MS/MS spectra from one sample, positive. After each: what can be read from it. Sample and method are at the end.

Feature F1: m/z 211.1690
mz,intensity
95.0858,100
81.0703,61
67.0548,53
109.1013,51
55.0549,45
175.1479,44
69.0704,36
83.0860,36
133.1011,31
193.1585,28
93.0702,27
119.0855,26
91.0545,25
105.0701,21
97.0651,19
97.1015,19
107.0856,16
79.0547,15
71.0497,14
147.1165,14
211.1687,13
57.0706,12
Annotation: Mass differences fit H2O to 193.1585, 2 H2O to 175.1479. Assigned ions: 175.1479 C13H19+, 109.1013 C8H13+, 95.0858 C7H11+, 81.0703 C6H9+, 67.0548 C5H7+, 55.0549 C4H7+. Likely the lipid FA 13:1;O (C13H24O3, [M+H-H2O]+). RT = 2.6 min

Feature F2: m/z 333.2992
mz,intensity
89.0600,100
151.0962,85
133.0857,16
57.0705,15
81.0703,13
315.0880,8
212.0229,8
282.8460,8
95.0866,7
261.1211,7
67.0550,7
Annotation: [M+H]+ of C19H40O4; a weak lead is 2-[2-(2-tridecoxyethoxy)ethoxy]ethanol, CCCCCCCCCCCCCOCCOCCOCCO or something close to it. Class: Organooxygen compounds. RT = 2.1 min.
Candidates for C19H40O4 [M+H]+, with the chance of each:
0.39 2-[2-(2-tridecoxyethoxy)ethoxy]ethanol, CCCCCCCCCCCCCOCCOCCOCCO
0.61 not listed

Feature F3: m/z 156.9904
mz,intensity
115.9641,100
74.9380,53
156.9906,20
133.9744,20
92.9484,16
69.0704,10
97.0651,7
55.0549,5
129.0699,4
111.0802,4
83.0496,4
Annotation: Likely inorganic or metal-containing ion. RT = 3.2 min

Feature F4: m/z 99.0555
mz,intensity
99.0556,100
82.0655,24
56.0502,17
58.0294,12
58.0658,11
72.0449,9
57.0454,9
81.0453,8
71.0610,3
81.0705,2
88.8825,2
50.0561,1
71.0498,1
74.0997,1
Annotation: Mass differences fit H2O to 81.0453, HCN to 72.0449, C2H2O to 57.0454, HNCO to 56.0502. Best ion formula, uncertain: C4H7N2O+. RT = 3.8 min

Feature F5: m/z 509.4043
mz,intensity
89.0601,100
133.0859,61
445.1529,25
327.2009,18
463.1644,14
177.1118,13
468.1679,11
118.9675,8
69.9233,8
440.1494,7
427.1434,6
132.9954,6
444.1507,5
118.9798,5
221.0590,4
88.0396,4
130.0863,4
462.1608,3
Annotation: Likely formula C27H56O8 ([M+H]+, ion C27H57O8+). RT = 2.9 min.
Candidates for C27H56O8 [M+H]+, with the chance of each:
0.10 CCCCCCCCCCCCCOCCOCCOCCOCCOCCOCCOCCO
0.90 not listed

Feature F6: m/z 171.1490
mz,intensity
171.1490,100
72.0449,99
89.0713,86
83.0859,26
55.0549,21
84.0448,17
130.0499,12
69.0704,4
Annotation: Main product ions: 89.0713 C3H9N2O+, 83.0859 C6H11+, 72.0449 C3H6NO+. Likely formula C9H18N2O ([M+H]+, ion C9H19N2O+). RT = 3.2 min.
Candidates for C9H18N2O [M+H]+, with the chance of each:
0.27 3-Cyclohexyl-1,1-dimethylurea, CN(C)C(=O)NC1CCCCC1
0.73 not listed

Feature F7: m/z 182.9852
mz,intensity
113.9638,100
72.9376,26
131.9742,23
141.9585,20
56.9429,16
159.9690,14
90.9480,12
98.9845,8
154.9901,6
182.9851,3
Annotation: Likely inorganic or metal-containing ion. RT = 2.3 min

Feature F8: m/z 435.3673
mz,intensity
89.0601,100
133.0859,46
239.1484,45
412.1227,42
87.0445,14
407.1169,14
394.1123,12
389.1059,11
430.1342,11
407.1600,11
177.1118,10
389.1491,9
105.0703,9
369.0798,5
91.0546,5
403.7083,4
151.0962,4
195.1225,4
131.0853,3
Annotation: [M+H]+ of C24H50O6; a weak lead is CCCCCCCCCCCCCCOCCOCCOCCOCCOCCO or something close to it. Class: Organooxygen compounds. RT = 2.3 min.
Candidates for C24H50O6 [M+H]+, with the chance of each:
0.31 CCCCCCCCCCCCCCOCCOCCOCCOCCOCCO
0.03 CCCCCCCCCCCCC(C)OCCOCCOCCOCCOCCO (in silico)
0.66 not listed

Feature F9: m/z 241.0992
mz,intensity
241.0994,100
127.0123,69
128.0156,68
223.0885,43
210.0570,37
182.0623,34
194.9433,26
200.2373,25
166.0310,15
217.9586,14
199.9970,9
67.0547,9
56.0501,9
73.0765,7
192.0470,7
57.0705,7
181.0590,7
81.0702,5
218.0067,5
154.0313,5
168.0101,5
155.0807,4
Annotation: Reads as iron adduct ion (FeC10H21N2O+). RT = 2.2 min

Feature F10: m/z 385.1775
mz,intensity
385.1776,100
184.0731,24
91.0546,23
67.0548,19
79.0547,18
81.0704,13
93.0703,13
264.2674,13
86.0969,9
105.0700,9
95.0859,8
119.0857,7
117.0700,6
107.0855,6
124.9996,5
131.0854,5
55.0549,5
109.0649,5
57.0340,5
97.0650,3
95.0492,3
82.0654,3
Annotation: Small ions: 91.0546 C7H7+, 79.0547 C6H7+, 67.0548 C5H7+. Possible markers: 91.0546 (benzyl or tropylium). RT = 2.9 min

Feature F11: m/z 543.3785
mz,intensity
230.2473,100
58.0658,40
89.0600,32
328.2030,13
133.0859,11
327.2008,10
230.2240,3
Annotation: Small ions: 133.0859 C6H13O3+, 89.0600 C4H9O2+, 58.0658 C3H8N+. Possible markers: 89.0600 (polyethylene glycol unit). RT = 2.7 min

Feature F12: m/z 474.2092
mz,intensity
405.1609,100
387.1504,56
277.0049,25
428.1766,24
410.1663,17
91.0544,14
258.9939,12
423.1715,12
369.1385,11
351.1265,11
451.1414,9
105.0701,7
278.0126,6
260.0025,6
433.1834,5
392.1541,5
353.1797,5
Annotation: Small ions: 105.0701 C8H9+, 91.0544 C7H7+. RT = 2.5 min

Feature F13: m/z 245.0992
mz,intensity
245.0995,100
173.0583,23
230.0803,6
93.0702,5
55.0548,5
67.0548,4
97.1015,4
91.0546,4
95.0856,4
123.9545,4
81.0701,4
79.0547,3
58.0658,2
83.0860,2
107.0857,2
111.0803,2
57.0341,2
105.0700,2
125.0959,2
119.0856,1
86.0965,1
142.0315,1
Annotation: Best ion formula, uncertain: C9H18NaO6+. This ion alone may not settle the call. RT = 2.4 min

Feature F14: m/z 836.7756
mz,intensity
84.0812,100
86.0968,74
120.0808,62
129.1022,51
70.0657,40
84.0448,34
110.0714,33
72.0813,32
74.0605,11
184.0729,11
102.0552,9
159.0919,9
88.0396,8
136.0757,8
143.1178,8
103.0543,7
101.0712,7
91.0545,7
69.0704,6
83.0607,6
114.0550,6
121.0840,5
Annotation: Small ions: 120.0808 C8H10N+, 86.0968 C5H12N+, 84.0812 C5H10N+. Possible markers: 120.0808 (phenylalanine immonium), 84.0812 (lysine or pipecolate immonium). RT = 2.5 min

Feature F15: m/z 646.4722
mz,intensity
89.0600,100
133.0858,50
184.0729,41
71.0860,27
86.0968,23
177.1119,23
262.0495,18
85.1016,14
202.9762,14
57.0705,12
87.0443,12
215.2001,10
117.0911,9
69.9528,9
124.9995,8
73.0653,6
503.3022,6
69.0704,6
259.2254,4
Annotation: Small ions: 89.0600 C4H9O2+, 86.0968 C5H12N+, 71.0860 C5H11+. Possible markers: 89.0600 (polyethylene glycol unit). RT = 2.8 min

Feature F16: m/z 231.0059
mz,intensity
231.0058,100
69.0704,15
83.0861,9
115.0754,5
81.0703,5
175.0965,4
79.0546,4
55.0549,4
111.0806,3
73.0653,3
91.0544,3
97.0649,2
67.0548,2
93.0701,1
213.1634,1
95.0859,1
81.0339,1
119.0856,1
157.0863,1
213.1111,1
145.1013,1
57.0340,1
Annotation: Small ions: 91.0544 C7H7+, 79.0546 C6H7+, 55.0549 C4H7+. Possible markers: 91.0544 (benzyl or tropylium). RT = 2.2 min

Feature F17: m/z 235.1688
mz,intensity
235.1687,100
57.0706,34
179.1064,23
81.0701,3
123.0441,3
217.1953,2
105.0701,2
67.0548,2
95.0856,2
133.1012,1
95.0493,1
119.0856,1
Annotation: Mass differences fit C4H8 to 179.1064. [M+H]+ of C15H22O2; a weak lead is 3,5-Ditert-butyl-4-hydroxybenzaldehyde, CC(C)(C)c1cc(C=O)cc(C(C)(C)C)c1O or something close to it. RT = 2.9 min.
Candidates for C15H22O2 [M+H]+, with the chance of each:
0.42 3,5-Ditert-butyl-4-hydroxybenzaldehyde, CC(C)(C)c1cc(C=O)cc(C(C)(C)C)c1O
0.06 3,5-Di-tert-butylsalicylaldehyde, CC(C)(C)c1cc(C=O)c(O)c(C(C)(C)C)c1
0.52 not listed

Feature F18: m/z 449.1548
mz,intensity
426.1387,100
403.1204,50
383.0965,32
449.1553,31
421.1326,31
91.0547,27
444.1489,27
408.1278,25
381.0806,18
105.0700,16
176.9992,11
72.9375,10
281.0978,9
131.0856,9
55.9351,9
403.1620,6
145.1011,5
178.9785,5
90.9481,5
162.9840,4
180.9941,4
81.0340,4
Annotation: Small ions: 131.0856 C10H11+, 105.0700 C8H9+, 91.0547 C7H7+. Possible markers: 91.0547 (benzyl or tropylium). RT = 2.6 min

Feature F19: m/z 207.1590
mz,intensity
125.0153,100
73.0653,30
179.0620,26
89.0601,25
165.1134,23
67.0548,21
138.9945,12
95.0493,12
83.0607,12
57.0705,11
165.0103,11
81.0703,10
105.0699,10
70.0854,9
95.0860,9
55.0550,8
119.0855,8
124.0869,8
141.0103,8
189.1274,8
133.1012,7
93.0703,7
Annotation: Mass differences fit C3H6 to 165.1134. The ion is C10H23O4+. A better scan would help confirm this. RT = 2.4 min

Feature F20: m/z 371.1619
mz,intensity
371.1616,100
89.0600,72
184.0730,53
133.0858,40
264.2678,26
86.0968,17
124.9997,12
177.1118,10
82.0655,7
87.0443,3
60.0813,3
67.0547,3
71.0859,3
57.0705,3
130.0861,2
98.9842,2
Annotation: Small ions: 89.0600 C4H9O2+, 86.0968 C5H12N+, 82.0655 C5H8N+. Possible markers: 89.0600 (polyethylene glycol unit). RT = 3.3 min

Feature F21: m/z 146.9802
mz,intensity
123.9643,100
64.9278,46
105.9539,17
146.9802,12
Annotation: Likely inorganic or metal-containing ion. RT = 2.7 min

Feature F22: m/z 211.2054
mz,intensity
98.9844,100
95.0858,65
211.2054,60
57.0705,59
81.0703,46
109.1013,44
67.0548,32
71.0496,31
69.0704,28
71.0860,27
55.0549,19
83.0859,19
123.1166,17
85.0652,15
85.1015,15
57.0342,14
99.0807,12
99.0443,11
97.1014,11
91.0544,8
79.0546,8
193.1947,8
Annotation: The ion is C14H27O+. RT = 2.9 min

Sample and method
Instrument: q-exactive plus
Sample: run type: blank
Project: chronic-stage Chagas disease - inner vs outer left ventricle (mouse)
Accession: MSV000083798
